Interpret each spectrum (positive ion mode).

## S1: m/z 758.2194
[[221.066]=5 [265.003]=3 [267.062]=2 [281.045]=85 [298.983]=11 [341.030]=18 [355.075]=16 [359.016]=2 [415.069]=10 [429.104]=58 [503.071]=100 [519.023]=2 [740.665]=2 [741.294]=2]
Likely siloxane background ion. A better scan would help confirm this. Retention 23.0 min.

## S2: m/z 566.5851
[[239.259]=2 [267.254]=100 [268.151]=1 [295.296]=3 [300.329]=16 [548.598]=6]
Tentative composition C37H76NO2+. A better scan would help confirm this. Retention 23.1 min.

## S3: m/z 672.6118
[[95.085]=6(C7H11+) [109.101]=5(C8H13+) [252.268]=16(C17H34N+) [264.268]=44(C18H34N+) [265.252]=22(C18H33O+) [282.278]=100(C18H36NO+) [300.289]=38(C18H38NO2+) [318.299]=7(C18H40NO3+) [336.326]=5(C22H42NO+) [340.284]=6(C20H38NO3+) [600.571]=5(C40H74NO2+ (H8O4 lost)) [618.581]=22(C40H76NO3+ (3 H2O lost)) [636.591]=40(C40H78NO4+ (2 H2O lost)) [654.602]=52(C40H80NO5+ (H2O lost))]
A weak lead: Cer 40:0;O5, C40H81NO6, [M+H]+. Retention 23.0 min.

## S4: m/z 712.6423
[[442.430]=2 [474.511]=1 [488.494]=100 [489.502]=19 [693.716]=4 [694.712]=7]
Tentative formulas, best first: C43H86NO6+, score 0.58. The first would be C43H82O6 as [M+NH4]+. Retention 23.1 min.

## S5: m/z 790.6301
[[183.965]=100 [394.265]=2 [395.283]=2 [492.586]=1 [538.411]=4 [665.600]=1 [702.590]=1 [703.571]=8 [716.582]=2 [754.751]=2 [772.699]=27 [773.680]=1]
Composition C44H89NO8P+; not identified further. A better scan would help confirm this. Retention 22.9 min.

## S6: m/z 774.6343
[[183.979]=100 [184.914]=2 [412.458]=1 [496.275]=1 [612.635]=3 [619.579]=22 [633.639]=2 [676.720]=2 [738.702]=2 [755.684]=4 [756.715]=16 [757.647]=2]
Tentative composition C44H89NO7P+. A better scan would help confirm this. Retention 23.0 min.

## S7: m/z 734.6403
[[104.107]=12(C5H14NO+) [184.073]=15(C5H15NO4P+) [593.549]=1 [734.641]=100(C42H89NO6P+ (precursor))]
A weak lead: PC O-34:0, C42H88NO6P, [M+H]+. Retention 23.0 min.

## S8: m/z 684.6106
[[95.085]=13(C7H11+) [109.101]=11(C8H13+) [133.101]=9(C10H13+) [245.226]=17(C18H29+) [250.253]=11(C17H32N+) [262.252]=87(C18H32N+) [263.236]=22(C18H31O+) [280.263]=100(C18H34NO+) [298.273]=47(C18H36NO2+) [316.283]=9(C18H38NO3+) [338.268]=9(C20H36NO3+) [630.580]=32(C41H76NO3+ (3 H2O lost)) [648.590]=61(C41H78NO4+ (2 H2O lost)) [666.601]=94(C41H80NO5+ (H2O lost))]
A weak lead: Cer 41:1;O5, C41H81NO6, [M+H]+. Retention 23.1 min.

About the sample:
Source given for the study: soil microbial community
Acquired on: LTQ Orbitrap Velos Pro
Material: arid grassland soil
Method: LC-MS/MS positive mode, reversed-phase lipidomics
Time: 0 min after wet-up
Treatment: dry soil, no rewetting
Dataset: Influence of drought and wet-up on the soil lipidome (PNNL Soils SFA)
